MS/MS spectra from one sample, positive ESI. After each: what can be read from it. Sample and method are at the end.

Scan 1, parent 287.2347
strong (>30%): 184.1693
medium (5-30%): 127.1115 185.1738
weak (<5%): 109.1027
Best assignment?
Likely carboxymethyl-dimethyl-[3-(octanoylamino)propyl]azanium, CCCCCCCC(=O)NCCC[N+](C)(C)CC(=O)[O-] (C15H30N2O3, [M+H]+). It comes off at 4.1 min.
Chance of each structure for C15H30N2O3 [M+H]+: 0.82 carboxymethyl-dimethyl-[3-(octanoylamino)propyl]azanium, CCCCCCCC(=O)NCCC[N+](C)(C)CC(=O)[O-]; 0.18 none of these
Annotated peaks: 184.1693 = C11H22NO+ from *CCCNC(=O)CCCCCCC; 127.1115 = C8H15O+ from *C(=O)CCCCCCC

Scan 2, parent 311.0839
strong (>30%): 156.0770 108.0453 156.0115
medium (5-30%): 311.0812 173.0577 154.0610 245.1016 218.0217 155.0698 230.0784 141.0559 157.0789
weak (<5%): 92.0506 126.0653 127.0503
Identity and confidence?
Tentatively Sulfadimethoxine, COc1cc(NS(=O)(=O)c2ccc(N)cc2)nc(OC)n1 (C12H14N4O4S, [M+H]+). Likely class: Benzene and substituted derivatives. This scan alone may not settle the call. It comes off at 4.3 min.
Chance of each structure for C12H14N4O4S [M+H]+: 0.66 Sulfadimethoxine, COc1cc(NS(=O)(=O)c2ccc(N)cc2)nc(OC)n1; 0.08 sulphamoprine, COc1cc(OC)nc(NS(=O)(=O)c2ccc(N)cc2)n1; 0.04 Sulfadoxine, COc1ncnc(NS(=O)(=O)c2ccc(N)cc2)c1OC; 0.22 none of these
Annotated peaks: 311.0812 = C12H15N4O4S+ (precursor); 245.1016 = C12H13N4O2+; 156.0770 = C6H10N3O2+; 156.0115 = C6H6NO2S+; 155.0698 = C8H11O3+; 154.0610 = C6H8N3O2+; 141.0559 = C7H9O3+; 126.0653 = C5H8N3O+; 108.0453 = C6H6NO+; 92.0506 = C6H6N+

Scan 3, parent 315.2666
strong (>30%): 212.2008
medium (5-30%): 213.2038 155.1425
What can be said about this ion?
Tentatively 2-[3-(decanoylamino)propyl-dimethylazaniumyl]acetate, CCCCCCCCCC(=O)NCCC[N+](C)(C)CC(=O)[O-] (C17H34N2O3, [M+H]+). It comes off at 5.1 min.
Chance of each structure for C17H34N2O3 [M+H]+: 0.54 2-[3-(decanoylamino)propyl-dimethylazaniumyl]acetate, CCCCCCCCCC(=O)NCCC[N+](C)(C)CC(=O)[O-]; 0.46 none of these
Annotated peaks: 212.2008 = C13H26NO+; 155.1425 = C10H19O+

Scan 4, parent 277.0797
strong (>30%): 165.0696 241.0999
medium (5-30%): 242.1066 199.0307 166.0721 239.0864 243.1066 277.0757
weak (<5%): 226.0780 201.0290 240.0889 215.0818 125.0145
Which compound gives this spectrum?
Likely (2-Chlorophenyl)diphenylmethanol, OC(c1ccccc1)(c1ccccc1)c1ccccc1Cl (C19H15ClO, [M+H-H2O]+). It comes off at 5.5 min.
Chance of each structure for C19H15ClO [M+H-H2O]+: 0.76 (2-Chlorophenyl)diphenylmethanol, OC(c1ccccc1)(c1ccccc1)c1ccccc1Cl; 0.24 none of these
Annotated peaks: 277.0757 = C19H14Cl+ (precursor); 241.0999 = C19H13+; 199.0307 = C13H8Cl+; 165.0696 = C13H9+

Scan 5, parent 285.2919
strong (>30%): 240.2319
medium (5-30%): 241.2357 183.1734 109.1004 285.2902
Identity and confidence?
[M+H]+ of C17H36N2O; probably N-[3-(Dimethylamino)propyl]dodecanamide, CCCCCCCCCCCC(=O)NCCCN(C)C or a near isomer. Likely class: Fatty Acyls. It comes off at 6.0 min.
Chance of each structure for C17H36N2O [M+H]+: 0.90 N-[3-(Dimethylamino)propyl]dodecanamide, CCCCCCCCCCCC(=O)NCCCN(C)C; 0.10 none of these
Annotated peaks: 285.2902 = C17H37N2O+ (precursor); 240.2319 = C15H30NO+; 183.1734 = C12H23O+; 109.1004 = C8H13+

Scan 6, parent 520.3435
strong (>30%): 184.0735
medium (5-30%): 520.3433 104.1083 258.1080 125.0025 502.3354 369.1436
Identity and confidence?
C26H51NO7P+; most likely C26H50NO7P as [M+H]+. No structure assigned. Likely class: Glycerophospholipids. It comes off at 7.3 min.
Annotated peaks: 520.3433 = C26H51NO7P+ (precursor); 258.1080 = C8H21NO6P+; 104.1083 = C5H14NO+

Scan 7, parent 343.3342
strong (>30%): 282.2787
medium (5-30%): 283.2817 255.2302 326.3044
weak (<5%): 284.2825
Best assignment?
Best ion formula, uncertain: C20H43N2O2+. It comes off at 7.4 min.
Chance of each structure for C20H42N2O2 [M+H]+: 0.13 N-[2-(2-hydroxyethylamino)ethyl]hexadecanamide, CCCCCCCCCCCCCCCC(=O)NCCNCCO; 0.04 2-(hexadecanoylamino)-N,N-dimethylethanamine oxide, CCCCCCCCCCCCCCCC(=O)NCC[N+](C)(C)[O-]; 0.83 none of these
Annotated peaks: 326.3044 = C20H40NO2+; 282.2787 = C18H36NO+; 255.2302 = C16H31O2+

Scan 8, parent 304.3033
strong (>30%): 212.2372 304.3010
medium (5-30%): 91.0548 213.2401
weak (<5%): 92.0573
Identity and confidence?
Best ion formula, uncertain: C21H38N+. It comes off at 7.4 min.
Annotated peaks: 304.3010 = C21H38N+ (precursor); 212.2372 = C14H30N+; 91.0548 = C7H7+

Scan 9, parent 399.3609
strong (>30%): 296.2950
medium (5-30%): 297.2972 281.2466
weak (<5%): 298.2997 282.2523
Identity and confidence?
[M+H]+ of C23H46N2O3; probably pendecamaine, CCCCCCCCCCCCCCCC(=O)NCCC[N+](C)(C)CC(=O)[O-] or a near isomer. It comes off at 7.6 min.
Chance of each structure for C23H46N2O3 [M+H]+: 0.80 pendecamaine, CCCCCCCCCCCCCCCC(=O)NCCC[N+](C)(C)CC(=O)[O-]; 0.20 none of these
Annotated peaks: 296.2950 = C19H38NO+; 281.2466 = C18H33O2+

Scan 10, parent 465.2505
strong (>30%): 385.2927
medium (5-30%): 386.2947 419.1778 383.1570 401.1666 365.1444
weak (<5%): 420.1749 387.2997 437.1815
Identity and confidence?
[M+Na]+ of C20H42O8S; a weak lead is CCCCCCCCCCCCOCCOCCOCCOCCOS(=O)(=O)O or something close to it. It comes off at 7.6 min.
Chance of each structure for C20H42O8S [M+Na]+: 0.66 CCCCCCCCCCCCOCCOCCOCCOCCOS(=O)(=O)O; 0.34 none of these
Annotated peaks: 385.2927 = C20H42NaO5+

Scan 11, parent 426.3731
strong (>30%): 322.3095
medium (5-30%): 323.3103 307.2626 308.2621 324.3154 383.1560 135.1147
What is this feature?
Best ion formula, uncertain: C25H49N2O3+. The selected precursor is its M+1 isotope peak. It comes off at 7.7 min.

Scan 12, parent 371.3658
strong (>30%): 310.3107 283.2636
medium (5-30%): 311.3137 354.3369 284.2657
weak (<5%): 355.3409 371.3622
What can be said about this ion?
C22H47N2O2+; most likely C22H46N2O2 as [M+H]+. No structure assigned. It comes off at 8.1 min.
Chance of each structure for C22H46N2O2 [M+H]+: 0.30 N-[2-(2-hydroxyethylamino)ethyl]octadecanamide, CCCCCCCCCCCCCCCCCC(=O)NCCNCCO; 0.03 N-(2-aminoethyl)-N-(2-hydroxyethyl)octadecanamide, CCCCCCCCCCCCCCCCCC(=O)N(CCN)CCO; 0.67 none of these
Annotated peaks: 371.3622 = C22H47N2O2+ (precursor); 354.3369 = C22H44NO2+; 310.3107 = C20H40NO+; 283.2636 = C18H35O2+

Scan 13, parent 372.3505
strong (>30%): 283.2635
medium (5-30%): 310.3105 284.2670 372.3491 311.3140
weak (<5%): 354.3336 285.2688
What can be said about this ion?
C22H46NO3+; most likely C22H45NO3 as [M+H]+. No structure assigned. It comes off at 8.1 min.
Chance of each structure for C22H46NO3 [M]+: 0.11 2-hexadecanoyloxyethyl-(2-hydroxyethyl)-dimethylazanium, CCCCCCCCCCCCCCCC(=O)OCC[N+](C)(C)CCO; 0.89 none of these
Annotated peaks: 372.3491 = C22H46NO3+ (precursor); 310.3105 = C20H40NO+; 283.2635 = C18H35O2+

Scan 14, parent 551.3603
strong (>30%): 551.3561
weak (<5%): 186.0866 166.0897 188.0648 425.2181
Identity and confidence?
Best ion formula, uncertain: C31H51O8+. This scan alone may not settle the call. It comes off at 8.1 min.
Annotated peaks: 551.3561 = C31H51O8+ (precursor); 425.2181 = C22H33O8+

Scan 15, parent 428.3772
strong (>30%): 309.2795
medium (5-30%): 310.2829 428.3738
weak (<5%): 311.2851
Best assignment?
[M]+ of C25H50NO4; a weak lead is CCCCCCCCC=CCCCCCCCC(=O)OCC[N+](C)(CCO)CCO or something close to it. It comes off at 8.1 min.
Chance of each structure for C25H50NO4 [M]+: 0.59 CCCCCCCCC=CCCCCCCCC(=O)OCC[N+](C)(CCO)CCO; 0.41 none of these
Annotated peaks: 428.3738 = C25H50NO4+ (precursor); 309.2795 = C20H37O2+

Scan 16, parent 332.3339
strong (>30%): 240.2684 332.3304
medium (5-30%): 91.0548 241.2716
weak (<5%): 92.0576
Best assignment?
[M]+ of C23H42N; a weak lead is dodecyl-[(4-ethylphenyl)methyl]-dimethylazanium, CCCCCCCCCCCC[N+](C)(C)Cc1ccc(CC)cc1 or something close to it. This scan alone may not settle the call. It comes off at 8.2 min.
Chance of each structure for C23H42N [M]+: 0.52 dodecyl-[(4-ethylphenyl)methyl]-dimethylazanium, CCCCCCCCCCCC[N+](C)(C)Cc1ccc(CC)cc1; 0.48 none of these
Annotated peaks: 332.3304 = C23H42N+ (precursor); 240.2684 = C16H34N+; 91.0548 = C7H7+

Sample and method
Species named by the depositors: Homo sapiens
MS platform: maXis
This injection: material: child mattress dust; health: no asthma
Project: Mattress Dust
